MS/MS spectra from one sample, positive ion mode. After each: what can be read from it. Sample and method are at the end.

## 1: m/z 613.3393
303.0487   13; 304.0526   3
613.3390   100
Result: The ion is C26H54NaO14+. Another ion of the same compound would help confirm this. Retention 4.1 min.

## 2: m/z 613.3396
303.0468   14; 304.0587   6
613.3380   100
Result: [M+Na]+ of C26H54O14; best candidate, uncertain: HO-PEG13-OH, OCCOCCOCCOCCOCCOCCOCCOCCOCCOCCOCCOCCOCCO. Another ion of the same compound would help confirm this. Retention 4.1 min.

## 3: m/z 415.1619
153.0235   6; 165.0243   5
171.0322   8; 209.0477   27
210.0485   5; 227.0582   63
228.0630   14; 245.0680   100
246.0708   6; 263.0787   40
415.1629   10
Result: Tentatively Noscapine, COc1ccc2c(c1OC)C(=O)OC2C1c2c(cc3c(c2OC)OCO3)CCN1C or a related isomer (C22H23NO7, [M+H]+). What was isolated is the M+1 isotope of that ion. Retention 4.4 min.

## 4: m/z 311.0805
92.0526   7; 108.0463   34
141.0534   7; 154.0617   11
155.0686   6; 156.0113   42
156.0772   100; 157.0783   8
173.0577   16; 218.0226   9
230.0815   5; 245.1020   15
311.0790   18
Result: [M+H]+ of C12H14N4O4S, probably Sulfadimethoxine, COc1cc(NS(=O)(=O)c2ccc(N)cc2)nc(OC)n1. Retention 4.8 min.
Possible structures for C12H14N4O4S [M+H]+ (probability): Sulfadimethoxine, COc1cc(NS(=O)(=O)c2ccc(N)cc2)nc(OC)n1 78%; sulphamoprine, COc1cc(OC)nc(NS(=O)(=O)c2ccc(N)cc2)n1 9%; Sulfadoxine, COc1ncnc(NS(=O)(=O)c2ccc(N)cc2)c1OC 5%; other 8%
Assigned peaks: 311.0790 C12H15N4O4S+ (precursor); 245.1020 C12H13N4O2+; 218.0226 C6H8N3O4S+ from *S(=O)(=O)Nc1cc(OC)nc(OC)n1; 156.0772 C6H10N3O2+ from *Nc1cc(OC)nc(OC)n1; 156.0113 C6H6NO2S+ from *S(=O)(=O)c1ccc(N)cc1; 154.0617 C6H8N3O2+ from *Nc1cc(OC)nc(OC)n1; 141.0534 C7H9O3+; 92.0526 C3H10NS+

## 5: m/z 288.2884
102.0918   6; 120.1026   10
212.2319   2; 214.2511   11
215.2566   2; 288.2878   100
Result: Tentatively 2,3-dihydroxypropyl-dodecyl-dimethylazanium, CCCCCCCCCCCC[N+](C)(C)CC(O)CO or a related isomer (C17H38NO2, [M]+). Retention 6.3 min.
Possible structures for C17H38NO2 [M]+ (probability): 2,3-dihydroxypropyl-dodecyl-dimethylazanium, CCCCCCCCCCCC[N+](C)(C)CC(O)CO 65%; other 35%
Assigned peaks: 288.2878 C17H38NO2+ (precursor); 214.2511 C14H32N+; 120.1026 C5H14NO2+; 102.0918 C5H12NO+

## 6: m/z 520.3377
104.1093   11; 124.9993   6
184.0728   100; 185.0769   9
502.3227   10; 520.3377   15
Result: Likely formula C26H50NO7P ([M+H]+, ion C26H51NO7P+). Retention 7.6 min.
Assigned peaks: 520.3377 C26H51NO7P+ (precursor); 184.0728 C5H15NO4P+; 124.9993 C2H6O4P+

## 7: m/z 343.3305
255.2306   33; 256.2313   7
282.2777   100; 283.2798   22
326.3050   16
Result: Likely formula C20H42N2O2 ([M+H]+, ion C20H43N2O2+). Retention 7.6 min.
Possible structures for C20H42N2O2 [M+H]+ (probability): N-[2-(2-hydroxyethylamino)ethyl]hexadecanamide, CCCCCCCCCCCCCCCC(=O)NCCNCCO 30%; CCCCCCCCCCCCCCCC(=O)N(CCN)CCO (in silico) 9%; other 61%
Assigned peaks: 326.3050 C20H40NO2+; 282.2777 C18H36NO+; 255.2306 C16H31O2+

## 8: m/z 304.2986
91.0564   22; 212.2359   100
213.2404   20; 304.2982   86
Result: Likely Benzododecinium, CCCCCCCCCCCC[N+](C)(C)Cc1ccccc1 or a close isomer (C21H38N, [M]+). This scan alone may not settle the call. Retention 7.7 min.
Possible structures for C21H38N [M]+ (probability): Benzododecinium, CCCCCCCCCCCC[N+](C)(C)Cc1ccccc1 90%; other 10%
Assigned peaks: 304.2982 C21H38N+ (precursor); 212.2359 C14H30N+

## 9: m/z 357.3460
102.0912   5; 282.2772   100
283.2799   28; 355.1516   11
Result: Best ion formula, uncertain: C21H45N2O2+. Retention 7.7 min.
Assigned peaks: 282.2772 C18H36NO+; 102.0912 C5H12NO+

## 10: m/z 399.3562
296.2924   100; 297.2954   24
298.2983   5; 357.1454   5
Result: Likely pendecamaine, CCCCCCCCCCCCCCCC(=O)NCCC[N+](C)(C)CC(=O)[O-] or a close isomer (C23H46N2O3, [M+H]+). Retention 7.8 min.
Possible structures for C23H46N2O3 [M+H]+ (probability): pendecamaine, CCCCCCCCCCCCCCCC(=O)NCCC[N+](C)(C)CC(=O)[O-] 80%; other 20%
Assigned peaks: 296.2924 C19H38NO+

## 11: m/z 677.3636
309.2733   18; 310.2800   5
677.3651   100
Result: Best ion formula, uncertain: C33H59KNaO10+. Another ion of the same compound would help confirm this. Retention 8.2 min.
Assigned peaks: 677.3651 C33H59KNaO10+ (precursor); 309.2733 C18H38NaO2+

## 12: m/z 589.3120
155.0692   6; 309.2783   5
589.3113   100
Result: Best ion formula, uncertain: C29H51KNaO8+. Another ion of the same compound would help confirm this. Retention 8.3 min.

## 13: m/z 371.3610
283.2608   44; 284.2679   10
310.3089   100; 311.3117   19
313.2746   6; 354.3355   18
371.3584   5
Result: Likely formula C22H46N2O2 ([M+H]+, ion C22H47N2O2+). Retention 8.3 min.
Possible structures for C22H46N2O2 [M+H]+ (probability): N-[2-(2-hydroxyethylamino)ethyl]octadecanamide, CCCCCCCCCCCCCCCCCC(=O)NCCNCCO 30%; N-(2-aminoethyl)-N-(2-hydroxyethyl)octadecanamide, CCCCCCCCCCCCCCCCCC(=O)N(CCN)CCO 3%; other 67%
Assigned peaks: 354.3355 C22H44NO2+; 310.3089 C20H40NO+; 283.2608 C18H35O2+

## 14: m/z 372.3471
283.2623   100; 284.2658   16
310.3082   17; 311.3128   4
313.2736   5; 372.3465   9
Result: Likely formula C22H45NO3 ([M+H]+, ion C22H46NO3+). Retention 8.3 min.
Possible structures for C22H46NO3 [M]+ (probability): 2-hexadecanoyloxyethyl-(2-hydroxyethyl)-dimethylazanium, CCCCCCCCCCCCCCCC(=O)OCC[N+](C)(C)CCO 11%; other 89%
Assigned peaks: 372.3465 C22H46NO3+ (precursor); 313.2736 C19H37O3+; 310.3082 C20H40NO+; 283.2623 C18H35O2+

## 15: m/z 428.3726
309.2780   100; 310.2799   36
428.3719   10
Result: Tentatively CCCCCCCCC=CCCCCCCCC(=O)OCC[N+](C)(CCO)CCO or a related isomer (C25H50NO4, [M]+). Retention 8.4 min.
Possible structures for C25H50NO4 [M]+ (probability): CCCCCCCCC=CCCCCCCCC(=O)OCC[N+](C)(CCO)CCO 59%; other 41%
Assigned peaks: 428.3719 C25H50NO4+ (precursor); 309.2780 C20H37O2+

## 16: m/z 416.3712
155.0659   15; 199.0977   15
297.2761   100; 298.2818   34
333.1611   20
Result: The ion is C24H50NO4+. This scan alone may not settle the call. Retention 8.6 min.
Assigned peaks: 297.2761 C19H37O2+

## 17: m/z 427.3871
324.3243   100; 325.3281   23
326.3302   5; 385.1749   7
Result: Tentatively carboxymethyl-dimethyl-[3-(octadecanoylamino)propyl]azanium, CCCCCCCCCCCCCCCCCC(=O)NCCC[N+](C)(C)CC(=O)[O-] or a related isomer (C25H50N2O3, [M+H]+). Retention 8.6 min.
Possible structures for C25H50N2O3 [M+H]+ (probability): carboxymethyl-dimethyl-[3-(octadecanoylamino)propyl]azanium, CCCCCCCCCCCCCCCCCC(=O)NCCC[N+](C)(C)CC(=O)[O-] 69%; CC(C)CCCCCCCCCCCCCCC(=O)NCCC[N+](C)(C)CC(=O)[O-] 6%; other 25%
Assigned peaks: 324.3243 C21H42NO+

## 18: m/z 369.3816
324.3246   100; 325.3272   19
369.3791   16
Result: Likely Stearamidopropyl dimethylamine, CCCCCCCCCCCCCCCCCC(=O)NCCCN(C)C or a close isomer (C23H48N2O, [M+H]+). Retention 8.6 min.
Possible structures for C23H48N2O [M+H]+ (probability): Stearamidopropyl dimethylamine, CCCCCCCCCCCCCCCCCC(=O)NCCCN(C)C 80%; other 20%
Assigned peaks: 324.3246 C21H42NO+

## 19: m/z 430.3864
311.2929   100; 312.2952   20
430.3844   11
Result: Tentatively bis(2-hydroxyethyl)-methyl-(2-octadecanoyloxyethyl)azanium, CCCCCCCCCCCCCCCCCC(=O)OCC[N+](C)(CCO)CCO or a related isomer (C25H52NO4, [M]+). Retention 8.9 min.
Possible structures (probability): bis(2-hydroxyethyl)-methyl-(2-octadecanoyloxyethyl)azanium, CCCCCCCCCCCCCCCCCC(=O)OCC[N+](C)(CCO)CCO as [M]+ 62%; 2-(2-prop-2-enoxyethoxy)ethyl octadecanoate, C=CCOCCOCCOC(=O)CCCCCCCCCCCCCCCCC as [M+NH4]+ 4%; 2-[2-[2-(methylamino)ethoxy]ethoxy]ethyl octadecanoate, CCCCCCCCCCCCCCCCCC(=O)OCCOCCOCCNC as [M+H]+ 3%; other 31%
Assigned peaks: 430.3844 C25H52NO4+ (precursor); 311.2929 C20H39O2+

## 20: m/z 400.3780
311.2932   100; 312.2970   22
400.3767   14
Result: Tentatively 2-hydroxyethyl-dimethyl-(2-octadecanoyloxyethyl)azanium, CCCCCCCCCCCCCCCCCC(=O)OCC[N+](C)(C)CCO or a related isomer (C24H50NO3, [M]+). Retention 9.1 min.
Possible structures for C24H50NO3 [M]+ (probability): 2-hydroxyethyl-dimethyl-(2-octadecanoyloxyethyl)azanium, CCCCCCCCCCCCCCCCCC(=O)OCC[N+](C)(C)CCO 59%; other 41%
Assigned peaks: 400.3767 C24H50NO3+ (precursor); 311.2932 C20H39O2+

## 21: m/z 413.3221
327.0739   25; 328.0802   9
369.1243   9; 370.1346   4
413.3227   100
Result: The ion is C22H46NaO5+. Another ion of the same compound would help confirm this. Retention 9.7 min.

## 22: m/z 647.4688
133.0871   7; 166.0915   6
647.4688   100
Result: Likely formula C33H68O10 ([M+Na]+, ion C33H68NaO10+). This scan alone may not settle the call. Retention 10.0 min.
Possible structures for C33H68O10 [M+Na]+ (probability): CCCCCCCCCCCCCCCOCCOCCOCCOCCOCCOCCOCCOCCOCCO 17%; CCCCCCCCCCCCOCC(C)OCC(C)OCC(C)OCCOCCOCCOCCOCCOCCO 7%; CCCCCCCCCCCCCOCCOCCOCCOCCOCCOCCOCCOCCOCCOCC 6%; other 70%
Assigned peaks: 647.4688 C33H68NaO10+ (precursor); 133.0871 C6H13O3+

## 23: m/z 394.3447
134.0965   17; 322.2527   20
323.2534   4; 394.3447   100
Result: [M+H]+ of C28H43N; best candidate, uncertain: DODPA, CC(C)(C)CC(C)(C)c1ccc(Nc2ccc(C(C)(C)CC(C)(C)C)cc2)cc1. Retention 12.0 min.
Possible structures for C28H43N [M+H]+ (probability): DODPA, CC(C)(C)CC(C)(C)c1ccc(Nc2ccc(C(C)(C)CC(C)(C)C)cc2)cc1 69%; CCCCCC(C)(C)c1ccc(Nc2ccc(C(C)(C)CCCCC)cc2)cc1 12%; CCC(C)(C)C(C)(C)c1ccc(Nc2ccc(C(C)(C)C(C)(C)CC)cc2)cc1 4%; other 15%
Assigned peaks: 394.3447 C28H44N+ (precursor); 322.2527 C23H32N+; 134.0965 C9H12N+

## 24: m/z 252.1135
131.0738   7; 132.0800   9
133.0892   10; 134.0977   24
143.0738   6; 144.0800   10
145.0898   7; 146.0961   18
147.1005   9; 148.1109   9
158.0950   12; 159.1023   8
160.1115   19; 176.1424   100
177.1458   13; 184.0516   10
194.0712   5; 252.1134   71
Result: Neutral losses: C5H8 to 184.0516. Formula candidates: C14H19ClNO+ (84% of fragment height). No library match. Retention 14.2 min.

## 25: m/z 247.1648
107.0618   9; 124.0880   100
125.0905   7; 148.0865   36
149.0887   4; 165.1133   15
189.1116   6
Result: Best ion formula, uncertain: C12H19N6+. Retention 14.2 min.
Assigned peaks: 189.1116 C10H13N4+; 165.1133 C8H13N4+; 148.0865 C8H10N3+; 124.0880 C6H10N3+; 107.0618 C6H7N2+

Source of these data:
Organism listed for the study: Homo sapiens
Acquired on: maXis
Preparation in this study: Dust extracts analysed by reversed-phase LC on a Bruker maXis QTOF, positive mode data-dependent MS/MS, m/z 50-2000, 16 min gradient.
Material: child mattress dust
Health: no asthma
Dataset: Mattress Dust
Tags: asthma
